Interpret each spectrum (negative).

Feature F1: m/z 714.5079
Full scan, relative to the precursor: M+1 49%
89.1227(43)
107.1279(47)
227.2016(308) (C14H27O2-)
239.2019(282) (C15H27O2-)
267.2330(727) (C17H31O2-)
268.2380(69)
279.2328(1000) (C18H31O2-)
280.2347(61)
537.3554(44) (C27H54O8P-)
714.5131(134) (C39H73NO8P- precursor)
Best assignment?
Ion formula probably C39H73NO8P-. RT 561 s. Energy setting: 30.

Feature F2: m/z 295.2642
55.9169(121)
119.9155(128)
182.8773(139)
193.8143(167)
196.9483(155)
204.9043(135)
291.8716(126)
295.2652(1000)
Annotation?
Ion formula probably C19H35O2-. This scan alone may not settle the call. The spectrum may be mixed. RT 561 s. Energy setting: 30.

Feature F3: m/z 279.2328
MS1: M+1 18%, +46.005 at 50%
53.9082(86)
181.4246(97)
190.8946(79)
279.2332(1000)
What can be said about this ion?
Ion formula probably C18H31O2-. This scan alone may not settle the call. RT 562 s. Energy setting: 30.

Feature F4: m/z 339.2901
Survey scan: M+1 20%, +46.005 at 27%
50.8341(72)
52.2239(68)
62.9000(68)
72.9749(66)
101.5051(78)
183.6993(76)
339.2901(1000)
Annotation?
Ion formula probably C21H39O3-. This scan alone may not settle the call. RT 562 s. Energy setting: 30.

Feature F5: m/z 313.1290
59.0138(1000) (C2H3O2-)
84.0248(235)
87.0088(414) (C3H3O3-)
91.0223(276)
148.0559(229)
191.9886(212)
229.9300(213)
295.3271(228)
Annotation?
Ion formula probably C15H21O7-. This scan alone may not settle the call. The spectrum may be mixed. RT 562 s. Energy setting: 30.

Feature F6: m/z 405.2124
59.0139(1000) (C2H3O2-)
77.4055(285)
251.0159(242)
What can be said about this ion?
Ion formula probably C19H33O9-. This scan alone may not settle the call. The spectrum may be mixed. RT 563 s. Energy setting: 30.

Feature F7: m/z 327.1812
59.0140(1000) (C2H3O2-)
309.2424(543)
Best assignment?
Ion formula probably C17H27O6-. The spectrum may be mixed. RT 563 s. Energy setting: 30.

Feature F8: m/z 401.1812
59.0138(1000) (C2H3O2-)
63.8847(164)
70.9534(176)
252.2520(177)
270.0515(196)
Identity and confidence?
Ion formula probably C19H29O9-. The spectrum may be mixed. RT 563 s. Energy setting: 30.

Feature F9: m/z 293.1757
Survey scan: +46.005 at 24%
53.8085(376)
93.1568(300)
193.1597(1000) (C13H21O-)
249.1854(409) (C16H25O2- (CO2 lost))
293.1752(474) (C17H25O4- precursor)
What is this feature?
Likely formula C17H26O4 ([M-H]-, ion C17H25O4-). This scan alone may not settle the call. RT 563 s. Energy setting: 30.
Possible structures for C17H26O4 [M-H]- (probability): CC(C(=O)O)C(=O)OC1(C(C)C)C2CC3CC(C2)CC1C3 0.07 | CC(C(=O)O)C(=O)OC1(C(C)C)CC2CC1C1CCCC21 0.04 | something else 0.89

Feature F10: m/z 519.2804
57.0345(362) (C3H5O-)
59.0138(1000) (C2H3O2-)
92.9927(283)
109.6988(266)
154.5992(280)
215.6898(315)
Best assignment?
Ion formula probably C25H43O11-. Another ion of the same compound would help confirm this. The spectrum may be mixed. RT 563 s. Energy setting: 30.

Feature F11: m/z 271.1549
59.0139(586) (C2H3O2-)
87.0089(1000) (C3H3O3-)
183.1051(564)
Identity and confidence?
Ion formula probably C14H23O5-. The spectrum may be mixed. RT 563 s. Energy setting: 30.

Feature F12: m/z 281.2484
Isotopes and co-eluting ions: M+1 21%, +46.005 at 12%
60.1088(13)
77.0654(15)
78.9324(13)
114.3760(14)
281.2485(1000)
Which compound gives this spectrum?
Ion formula probably C18H33O2-. This scan alone may not settle the call. RT 563 s. Energy setting: 30.

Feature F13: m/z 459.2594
59.0138(1000) (C2H3O2-)
62.5827(293)
216.4368(321)
272.7908(285)
What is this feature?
Ion formula probably C23H39O9-. This scan alone may not settle the call. The spectrum may be mixed. RT 564 s. Energy setting: 30.

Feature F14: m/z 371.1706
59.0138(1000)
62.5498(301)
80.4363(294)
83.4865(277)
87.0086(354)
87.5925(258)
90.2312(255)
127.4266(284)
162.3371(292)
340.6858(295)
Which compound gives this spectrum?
Ion formula C18H27O8-; adduct and structure open. Some main peaks are unassigned, so the spectrum may be mixed. The spectrum may be mixed. RT 564 s. Energy setting: 30.

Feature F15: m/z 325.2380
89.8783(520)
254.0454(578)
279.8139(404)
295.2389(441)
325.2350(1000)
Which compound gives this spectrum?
Ion formula C19H33O4-; adduct and structure open. This scan alone may not settle the call. The spectrum may be mixed. RT 564 s. Energy setting: 30.

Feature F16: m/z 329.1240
59.0138(1000) (C2H3O2-)
87.0087(363) (C3H3O3-)
293.1321(213)
What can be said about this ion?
Ion formula probably C15H21O8-. The spectrum may be mixed. RT 564 s. Energy setting: 30.

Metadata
Source: Caenorhabditis elegans
Acquired on: Thermo Orbitrap ID-X Tribrid
Sample: medium: NGM plates with OP50, 51 mM NaCl; time: day 1 adult; material: whole worms (day 1 adults); genotype: wild type; method: negative mode lipidomics, C18; sample source: C.Elegans tissue
Title: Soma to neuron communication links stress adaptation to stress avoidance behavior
